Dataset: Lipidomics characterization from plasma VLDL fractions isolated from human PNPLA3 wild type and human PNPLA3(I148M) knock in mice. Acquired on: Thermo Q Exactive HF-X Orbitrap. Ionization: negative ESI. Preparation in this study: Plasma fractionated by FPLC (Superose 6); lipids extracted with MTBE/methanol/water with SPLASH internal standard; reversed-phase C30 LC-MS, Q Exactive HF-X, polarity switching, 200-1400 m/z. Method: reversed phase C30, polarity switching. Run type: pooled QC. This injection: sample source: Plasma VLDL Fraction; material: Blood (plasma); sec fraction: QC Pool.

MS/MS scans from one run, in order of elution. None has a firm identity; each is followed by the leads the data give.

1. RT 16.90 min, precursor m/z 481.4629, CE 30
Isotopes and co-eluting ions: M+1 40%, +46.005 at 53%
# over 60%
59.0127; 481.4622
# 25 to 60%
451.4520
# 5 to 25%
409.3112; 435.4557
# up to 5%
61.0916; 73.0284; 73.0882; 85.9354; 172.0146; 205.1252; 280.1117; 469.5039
Composition C31H61O3-; not identified further.

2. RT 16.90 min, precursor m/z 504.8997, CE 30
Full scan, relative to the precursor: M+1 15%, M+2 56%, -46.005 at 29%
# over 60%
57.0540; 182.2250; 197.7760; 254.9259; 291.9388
Reads as inorganic or metal-containing ion.

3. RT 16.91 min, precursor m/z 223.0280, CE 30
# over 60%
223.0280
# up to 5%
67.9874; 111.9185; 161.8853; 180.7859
Reads as inorganic or metal-containing ion.

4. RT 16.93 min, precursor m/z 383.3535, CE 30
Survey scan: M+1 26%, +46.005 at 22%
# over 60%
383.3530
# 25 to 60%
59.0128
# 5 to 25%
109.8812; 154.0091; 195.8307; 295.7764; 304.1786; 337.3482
Ion formula probably C24H47O3-.

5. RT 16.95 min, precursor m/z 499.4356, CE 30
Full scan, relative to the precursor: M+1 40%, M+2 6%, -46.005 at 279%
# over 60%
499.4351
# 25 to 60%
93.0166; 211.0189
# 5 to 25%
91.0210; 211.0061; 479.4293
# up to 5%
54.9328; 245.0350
Ion formula probably C30H59O5-. This ion alone may not settle the call.

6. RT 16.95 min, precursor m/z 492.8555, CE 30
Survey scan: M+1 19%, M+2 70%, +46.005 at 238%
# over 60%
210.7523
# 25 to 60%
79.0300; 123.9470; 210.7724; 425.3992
Reads as inorganic or metal-containing ion.

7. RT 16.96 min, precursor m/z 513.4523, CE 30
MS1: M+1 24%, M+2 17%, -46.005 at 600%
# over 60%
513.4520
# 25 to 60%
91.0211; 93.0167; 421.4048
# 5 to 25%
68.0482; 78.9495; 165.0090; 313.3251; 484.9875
Ion formula probably C31H61O5-. This ion alone may not settle the call. Some main peaks are unassigned, so the spectrum may be mixed.

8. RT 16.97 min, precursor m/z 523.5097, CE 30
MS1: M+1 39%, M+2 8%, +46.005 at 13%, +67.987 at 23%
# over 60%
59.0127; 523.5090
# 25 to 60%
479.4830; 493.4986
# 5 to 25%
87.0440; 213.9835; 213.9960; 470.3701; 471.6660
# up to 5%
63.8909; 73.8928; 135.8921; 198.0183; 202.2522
Composition C34H67O3-; not identified further.

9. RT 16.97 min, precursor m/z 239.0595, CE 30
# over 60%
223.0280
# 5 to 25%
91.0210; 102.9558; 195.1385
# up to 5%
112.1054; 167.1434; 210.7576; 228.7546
Tentative formulas, best first: C8H15O6S- (45% of fragment height); C11H12ClN2O2- (45% of fragment height). Top candidate: [M-H]- of C8H16O6S.

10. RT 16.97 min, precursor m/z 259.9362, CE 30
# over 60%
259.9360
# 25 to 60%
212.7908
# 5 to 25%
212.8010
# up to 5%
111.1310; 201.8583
Reads as inorganic or metal-containing ion.

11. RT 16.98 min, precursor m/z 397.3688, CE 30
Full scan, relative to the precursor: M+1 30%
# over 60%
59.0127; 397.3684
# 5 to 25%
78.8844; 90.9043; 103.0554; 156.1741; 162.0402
Composition C25H49O3-; not identified further. A better scan would help confirm this.

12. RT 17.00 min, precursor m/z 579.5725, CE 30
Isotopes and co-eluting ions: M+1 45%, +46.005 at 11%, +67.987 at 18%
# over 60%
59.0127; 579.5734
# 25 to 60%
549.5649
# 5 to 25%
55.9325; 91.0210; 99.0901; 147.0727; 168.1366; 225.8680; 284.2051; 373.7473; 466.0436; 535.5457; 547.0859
Ion formula probably C38H75O3-. A better scan would help confirm this.

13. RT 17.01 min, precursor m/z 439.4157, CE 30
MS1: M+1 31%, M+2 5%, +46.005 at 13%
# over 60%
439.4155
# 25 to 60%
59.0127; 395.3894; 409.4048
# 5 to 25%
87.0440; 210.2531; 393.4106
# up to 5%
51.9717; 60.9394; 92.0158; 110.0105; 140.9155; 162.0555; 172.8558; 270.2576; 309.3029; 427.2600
Ion formula probably C28H55O3-. The call may need more than this one scan.
Peaks:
- 395.3894 C26H51O2- (C2H4O lost)
- 409.4048 C27H53O2- (CH2O lost)
- 439.4155 precursor

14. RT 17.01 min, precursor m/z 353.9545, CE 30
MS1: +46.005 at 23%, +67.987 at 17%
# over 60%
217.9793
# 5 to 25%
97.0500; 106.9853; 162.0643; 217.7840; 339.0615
Reads as inorganic or metal-containing ion.

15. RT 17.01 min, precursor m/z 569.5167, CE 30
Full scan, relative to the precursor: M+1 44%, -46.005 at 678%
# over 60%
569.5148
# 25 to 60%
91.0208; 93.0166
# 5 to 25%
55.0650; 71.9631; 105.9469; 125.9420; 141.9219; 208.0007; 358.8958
Ion formula probably C35H69O5-. This ion alone may not settle the call. Some main peaks are unassigned, so the spectrum may be mixed.

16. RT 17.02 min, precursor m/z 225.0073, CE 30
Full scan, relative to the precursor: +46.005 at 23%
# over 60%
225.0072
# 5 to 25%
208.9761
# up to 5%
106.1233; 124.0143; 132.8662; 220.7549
Tentative formulas, best first: C9H6ClN2O3- (36% of fragment height).
